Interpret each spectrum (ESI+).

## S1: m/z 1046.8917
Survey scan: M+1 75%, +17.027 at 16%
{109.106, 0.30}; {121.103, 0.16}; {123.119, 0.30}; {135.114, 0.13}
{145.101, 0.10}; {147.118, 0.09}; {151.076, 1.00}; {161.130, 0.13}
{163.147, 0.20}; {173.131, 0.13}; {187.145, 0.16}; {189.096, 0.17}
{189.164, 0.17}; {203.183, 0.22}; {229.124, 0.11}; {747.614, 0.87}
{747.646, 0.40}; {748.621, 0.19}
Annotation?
Small ions: 145.101 C11H13+. Retention 9.7 min. Energy setting: 20.

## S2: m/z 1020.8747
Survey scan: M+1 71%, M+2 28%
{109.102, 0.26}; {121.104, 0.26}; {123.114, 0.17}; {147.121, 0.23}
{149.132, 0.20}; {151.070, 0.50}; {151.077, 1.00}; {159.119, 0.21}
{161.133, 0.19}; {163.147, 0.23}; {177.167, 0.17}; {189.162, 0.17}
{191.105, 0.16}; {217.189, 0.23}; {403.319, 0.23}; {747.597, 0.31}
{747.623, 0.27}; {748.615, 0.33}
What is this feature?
Small ions: 163.147 C12H19+, 161.133 C12H17+, 149.132 C11H17+. Retention 9.8 min. Energy setting: 20.

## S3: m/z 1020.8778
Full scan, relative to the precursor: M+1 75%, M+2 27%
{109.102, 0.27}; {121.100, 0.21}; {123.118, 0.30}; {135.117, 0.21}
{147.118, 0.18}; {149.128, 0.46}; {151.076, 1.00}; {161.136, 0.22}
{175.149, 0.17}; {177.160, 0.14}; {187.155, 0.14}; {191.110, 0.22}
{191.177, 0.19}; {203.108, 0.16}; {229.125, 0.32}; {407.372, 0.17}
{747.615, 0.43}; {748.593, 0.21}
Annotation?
Small ions: 147.118 C11H15+, 135.117 C10H15+, 123.118 C9H15+, 109.102 C8H13+. Retention 9.8 min. Energy setting: 20.

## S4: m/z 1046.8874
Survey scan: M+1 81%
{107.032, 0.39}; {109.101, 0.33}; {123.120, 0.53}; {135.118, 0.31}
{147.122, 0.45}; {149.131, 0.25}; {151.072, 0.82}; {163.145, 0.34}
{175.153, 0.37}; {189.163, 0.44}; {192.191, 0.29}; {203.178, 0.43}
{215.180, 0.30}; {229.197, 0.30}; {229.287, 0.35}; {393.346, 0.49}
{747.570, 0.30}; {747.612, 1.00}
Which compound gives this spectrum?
Small ions: 109.101 C8H13+. Retention 9.8 min. Energy setting: 20.

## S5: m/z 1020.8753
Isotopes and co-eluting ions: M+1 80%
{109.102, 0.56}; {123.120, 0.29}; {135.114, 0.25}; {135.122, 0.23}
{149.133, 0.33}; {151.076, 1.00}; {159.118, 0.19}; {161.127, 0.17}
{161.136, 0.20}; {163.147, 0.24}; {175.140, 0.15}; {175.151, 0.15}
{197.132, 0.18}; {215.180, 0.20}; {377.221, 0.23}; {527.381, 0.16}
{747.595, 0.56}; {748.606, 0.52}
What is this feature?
Small ions: 149.133 C11H17+, 109.102 C8H13+. Retention 9.8 min. Energy setting: 20.

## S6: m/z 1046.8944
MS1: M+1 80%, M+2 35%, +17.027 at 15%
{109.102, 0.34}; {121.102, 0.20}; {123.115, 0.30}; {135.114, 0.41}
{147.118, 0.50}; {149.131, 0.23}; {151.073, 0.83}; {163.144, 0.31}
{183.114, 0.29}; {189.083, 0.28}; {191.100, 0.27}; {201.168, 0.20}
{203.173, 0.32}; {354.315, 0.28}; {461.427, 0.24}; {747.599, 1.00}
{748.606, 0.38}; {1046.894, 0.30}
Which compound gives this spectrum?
Small ions: 163.144 C7H19N2O2+, 147.118 C11H15+, 109.102 C8H13+. Retention 9.8 min. Energy setting: 20.

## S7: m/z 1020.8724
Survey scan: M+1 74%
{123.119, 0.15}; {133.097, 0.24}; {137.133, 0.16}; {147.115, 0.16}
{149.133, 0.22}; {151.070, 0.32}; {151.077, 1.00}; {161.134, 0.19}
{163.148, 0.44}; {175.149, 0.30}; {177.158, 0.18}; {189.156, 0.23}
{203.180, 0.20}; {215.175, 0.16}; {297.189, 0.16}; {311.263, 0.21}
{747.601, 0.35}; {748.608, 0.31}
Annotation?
Small ions: 163.148 C12H19+, 149.133 C11H17+, 137.133 C10H17+, 133.097 C5H13N2O2+. Retention 9.8 min. Energy setting: 20.

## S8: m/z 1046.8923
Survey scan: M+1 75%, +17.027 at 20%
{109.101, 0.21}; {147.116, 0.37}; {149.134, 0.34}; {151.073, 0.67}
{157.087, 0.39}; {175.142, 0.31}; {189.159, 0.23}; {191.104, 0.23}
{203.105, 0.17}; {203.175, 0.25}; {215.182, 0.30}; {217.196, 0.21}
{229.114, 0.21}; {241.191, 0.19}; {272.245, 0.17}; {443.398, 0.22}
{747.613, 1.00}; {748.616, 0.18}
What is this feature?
Small ions: 147.116 C11H15+, 109.101 C8H13+. Retention 9.7 min. Energy setting: 20.

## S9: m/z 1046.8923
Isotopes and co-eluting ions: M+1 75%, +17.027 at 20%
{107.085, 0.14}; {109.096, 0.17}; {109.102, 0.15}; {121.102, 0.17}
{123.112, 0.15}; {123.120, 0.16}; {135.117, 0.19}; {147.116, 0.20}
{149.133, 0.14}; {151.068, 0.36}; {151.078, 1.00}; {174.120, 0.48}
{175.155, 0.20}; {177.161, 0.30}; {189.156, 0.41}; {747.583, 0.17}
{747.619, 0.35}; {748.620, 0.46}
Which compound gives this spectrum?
Small ions: 149.133 C11H17+, 147.116 C11H15+, 135.117 C10H15+. Retention 9.7 min. Energy setting: 20.

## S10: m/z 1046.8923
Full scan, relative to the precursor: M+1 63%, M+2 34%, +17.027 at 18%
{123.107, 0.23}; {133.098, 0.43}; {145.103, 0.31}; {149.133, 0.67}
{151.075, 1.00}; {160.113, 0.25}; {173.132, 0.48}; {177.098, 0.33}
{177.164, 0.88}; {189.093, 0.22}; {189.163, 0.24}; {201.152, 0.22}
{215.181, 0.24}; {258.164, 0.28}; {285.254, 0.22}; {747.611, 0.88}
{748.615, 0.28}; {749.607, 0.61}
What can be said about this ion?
Small ions: 149.133 C11H17+. Retention 9.8 min. Energy setting: 20.

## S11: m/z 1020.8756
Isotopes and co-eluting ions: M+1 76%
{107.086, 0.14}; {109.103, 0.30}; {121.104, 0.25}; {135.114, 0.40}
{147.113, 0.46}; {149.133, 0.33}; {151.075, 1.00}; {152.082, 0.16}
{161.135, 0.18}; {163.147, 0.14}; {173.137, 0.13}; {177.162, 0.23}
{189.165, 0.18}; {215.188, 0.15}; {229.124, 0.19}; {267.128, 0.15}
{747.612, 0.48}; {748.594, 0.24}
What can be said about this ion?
Small ions: 149.133 C11H17+, 107.086 C8H11+. Retention 9.8 min. Energy setting: 20.

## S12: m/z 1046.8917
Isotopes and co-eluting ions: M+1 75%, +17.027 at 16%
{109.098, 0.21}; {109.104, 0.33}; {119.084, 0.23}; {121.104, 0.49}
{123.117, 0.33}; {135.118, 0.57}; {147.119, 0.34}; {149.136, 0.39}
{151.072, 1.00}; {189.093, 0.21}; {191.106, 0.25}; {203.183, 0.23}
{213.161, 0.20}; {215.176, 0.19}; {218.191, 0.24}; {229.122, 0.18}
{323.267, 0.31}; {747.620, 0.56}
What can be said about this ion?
Small ions: 123.117 C9H15+. Retention 9.7 min. Energy setting: 20.

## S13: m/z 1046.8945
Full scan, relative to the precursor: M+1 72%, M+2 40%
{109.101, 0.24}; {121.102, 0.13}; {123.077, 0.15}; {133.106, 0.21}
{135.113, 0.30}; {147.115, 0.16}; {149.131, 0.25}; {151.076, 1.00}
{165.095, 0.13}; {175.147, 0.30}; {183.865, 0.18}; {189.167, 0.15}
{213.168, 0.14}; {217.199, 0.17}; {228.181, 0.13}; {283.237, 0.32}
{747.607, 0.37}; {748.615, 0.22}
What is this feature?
Small ions: 109.101 C8H13+. Retention 9.8 min. Energy setting: 20.

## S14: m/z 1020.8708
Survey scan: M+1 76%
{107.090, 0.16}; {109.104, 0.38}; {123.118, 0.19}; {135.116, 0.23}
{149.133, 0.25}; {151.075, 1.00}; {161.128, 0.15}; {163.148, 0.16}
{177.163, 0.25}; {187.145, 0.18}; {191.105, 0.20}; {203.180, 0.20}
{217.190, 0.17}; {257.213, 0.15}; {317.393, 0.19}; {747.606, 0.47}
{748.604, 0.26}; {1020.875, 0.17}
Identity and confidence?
Small ions: 163.148 C12H19+, 149.133 C11H17+, 123.118 C9H15+. Retention 9.7 min. Energy setting: 20.

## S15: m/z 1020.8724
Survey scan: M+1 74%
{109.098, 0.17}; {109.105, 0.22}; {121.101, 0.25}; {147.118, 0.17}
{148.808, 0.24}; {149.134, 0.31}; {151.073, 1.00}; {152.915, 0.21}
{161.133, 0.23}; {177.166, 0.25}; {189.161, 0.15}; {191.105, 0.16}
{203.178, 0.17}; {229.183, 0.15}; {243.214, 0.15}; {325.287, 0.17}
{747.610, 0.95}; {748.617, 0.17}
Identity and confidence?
Small ions: 161.133 C12H17+, 147.118 C11H15+. Retention 9.8 min. Energy setting: 20.

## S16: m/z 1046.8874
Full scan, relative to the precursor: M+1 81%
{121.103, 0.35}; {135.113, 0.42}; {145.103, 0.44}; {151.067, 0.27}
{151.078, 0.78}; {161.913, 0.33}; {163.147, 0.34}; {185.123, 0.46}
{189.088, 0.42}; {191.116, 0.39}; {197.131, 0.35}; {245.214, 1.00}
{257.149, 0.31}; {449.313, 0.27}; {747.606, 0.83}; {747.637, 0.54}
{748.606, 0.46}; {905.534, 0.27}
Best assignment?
No confident match or formula. Retention 9.8 min. Energy setting: 20.

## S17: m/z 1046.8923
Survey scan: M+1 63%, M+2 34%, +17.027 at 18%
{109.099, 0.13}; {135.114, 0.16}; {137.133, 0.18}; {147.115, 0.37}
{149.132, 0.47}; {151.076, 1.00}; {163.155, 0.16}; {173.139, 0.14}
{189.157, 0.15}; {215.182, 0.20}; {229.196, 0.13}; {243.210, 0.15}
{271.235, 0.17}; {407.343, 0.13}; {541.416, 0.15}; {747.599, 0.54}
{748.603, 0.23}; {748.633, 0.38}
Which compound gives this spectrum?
Small ions: 163.155 C6H19N4O+, 149.132 C11H17+, 137.133 C10H17+. Retention 9.8 min. Energy setting: 20.

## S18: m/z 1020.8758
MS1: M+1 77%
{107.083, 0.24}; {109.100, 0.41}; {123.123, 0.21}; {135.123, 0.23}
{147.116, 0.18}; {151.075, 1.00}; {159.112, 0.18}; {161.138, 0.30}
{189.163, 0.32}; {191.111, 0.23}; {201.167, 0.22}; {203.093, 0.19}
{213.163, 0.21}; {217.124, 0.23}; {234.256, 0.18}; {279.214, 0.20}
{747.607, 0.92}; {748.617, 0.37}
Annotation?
Small ions: 147.116 C11H15+. Retention 9.8 min. Energy setting: 20.

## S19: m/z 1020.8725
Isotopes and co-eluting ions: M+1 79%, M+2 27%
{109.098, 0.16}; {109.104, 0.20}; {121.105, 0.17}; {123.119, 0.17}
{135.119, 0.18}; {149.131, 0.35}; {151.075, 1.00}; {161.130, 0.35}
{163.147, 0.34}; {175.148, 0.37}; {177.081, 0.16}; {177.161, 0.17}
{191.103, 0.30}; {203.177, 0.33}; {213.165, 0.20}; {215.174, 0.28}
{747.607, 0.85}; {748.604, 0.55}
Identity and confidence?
Not annotated. Retention 9.7 min. Energy setting: 20.

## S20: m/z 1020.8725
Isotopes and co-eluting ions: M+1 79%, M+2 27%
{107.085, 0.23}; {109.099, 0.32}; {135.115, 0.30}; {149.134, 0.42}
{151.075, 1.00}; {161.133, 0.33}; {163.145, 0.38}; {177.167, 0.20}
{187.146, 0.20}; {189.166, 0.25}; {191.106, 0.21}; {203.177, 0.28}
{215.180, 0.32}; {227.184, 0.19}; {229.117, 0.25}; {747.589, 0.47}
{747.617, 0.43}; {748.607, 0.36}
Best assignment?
Small ions: 161.133 C12H17+, 107.085 C8H11+. Retention 9.7 min. Energy setting: 20.

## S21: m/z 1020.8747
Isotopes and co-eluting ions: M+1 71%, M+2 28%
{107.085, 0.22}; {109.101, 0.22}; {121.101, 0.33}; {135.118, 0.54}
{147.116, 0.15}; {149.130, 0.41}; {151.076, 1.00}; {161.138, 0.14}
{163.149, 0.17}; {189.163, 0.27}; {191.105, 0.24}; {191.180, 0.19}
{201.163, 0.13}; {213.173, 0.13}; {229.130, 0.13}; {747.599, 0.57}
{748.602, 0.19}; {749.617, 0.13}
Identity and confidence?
Small ions: 163.149 C12H19+, 109.101 C8H13+, 107.085 C8H11+. Retention 9.8 min. Energy setting: 20.

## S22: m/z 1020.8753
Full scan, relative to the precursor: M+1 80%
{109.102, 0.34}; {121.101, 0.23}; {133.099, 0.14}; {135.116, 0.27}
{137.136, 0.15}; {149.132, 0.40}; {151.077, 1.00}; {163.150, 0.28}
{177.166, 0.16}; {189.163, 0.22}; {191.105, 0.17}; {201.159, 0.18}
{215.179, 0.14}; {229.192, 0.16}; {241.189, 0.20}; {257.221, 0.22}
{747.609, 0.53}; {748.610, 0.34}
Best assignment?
Small ions: 149.132 C11H17+, 135.116 C10H15+, 109.102 C8H13+. Retention 9.7 min. Energy setting: 20.

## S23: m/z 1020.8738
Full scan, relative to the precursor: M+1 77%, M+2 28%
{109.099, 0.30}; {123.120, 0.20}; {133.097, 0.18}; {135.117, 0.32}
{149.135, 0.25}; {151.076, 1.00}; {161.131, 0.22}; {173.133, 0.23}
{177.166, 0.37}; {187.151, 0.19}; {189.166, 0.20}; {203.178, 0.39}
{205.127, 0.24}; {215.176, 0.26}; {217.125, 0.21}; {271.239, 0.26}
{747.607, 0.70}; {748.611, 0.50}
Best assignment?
Small ions: 173.133 C13H17+, 135.117 C10H15+, 133.097 C5H13N2O2+. Retention 9.7 min. Energy setting: 20.

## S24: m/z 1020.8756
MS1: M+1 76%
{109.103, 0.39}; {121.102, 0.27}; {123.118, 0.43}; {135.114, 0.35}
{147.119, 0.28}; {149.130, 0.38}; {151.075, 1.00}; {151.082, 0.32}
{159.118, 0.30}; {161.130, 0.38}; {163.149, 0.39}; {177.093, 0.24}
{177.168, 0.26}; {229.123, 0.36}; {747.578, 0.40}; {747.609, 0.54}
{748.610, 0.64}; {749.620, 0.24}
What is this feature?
Small ions: 163.149 C12H19+, 159.118 C12H15+, 123.118 C9H15+. Retention 9.8 min. Energy setting: 20.

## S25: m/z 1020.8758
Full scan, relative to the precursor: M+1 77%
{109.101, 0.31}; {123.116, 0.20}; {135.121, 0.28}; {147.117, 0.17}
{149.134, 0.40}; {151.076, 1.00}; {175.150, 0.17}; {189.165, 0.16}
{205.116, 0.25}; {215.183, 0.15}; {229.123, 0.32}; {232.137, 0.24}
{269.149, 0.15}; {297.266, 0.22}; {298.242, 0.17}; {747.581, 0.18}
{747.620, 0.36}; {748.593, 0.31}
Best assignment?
Small ions: 151.076 C9H11O2+, 147.117 C11H15+, 109.101 C8H13+. Retention 9.8 min. Energy setting: 20.

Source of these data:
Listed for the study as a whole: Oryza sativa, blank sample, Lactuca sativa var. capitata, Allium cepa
MS platform: Waters Xevo G2 Q-Tof
This injection: tissue: leaf, stem; organism: Lindera praecox
Dataset: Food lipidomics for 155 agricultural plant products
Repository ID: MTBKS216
